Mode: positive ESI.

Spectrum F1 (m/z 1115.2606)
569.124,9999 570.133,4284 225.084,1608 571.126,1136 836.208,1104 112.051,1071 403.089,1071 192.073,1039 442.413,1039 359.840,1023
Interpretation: Ion formula probably C40H54N8NaO24P2+. This ion alone may not settle the call. Some main peaks are unassigned, so the spectrum may be mixed. RT = 2.8 min

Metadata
Organism listed for the study: Homo sapiens
Instrument: maXis
Study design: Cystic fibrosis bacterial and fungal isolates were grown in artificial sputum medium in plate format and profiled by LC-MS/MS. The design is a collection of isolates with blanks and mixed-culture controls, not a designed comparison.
Preparation in this study: Isolates cultured in artificial sputum medium in multiwell plates, extracted and analysed by LC-MS/MS on a maXis qTOF.
This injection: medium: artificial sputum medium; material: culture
Study: CF Strains ASM Media
Repository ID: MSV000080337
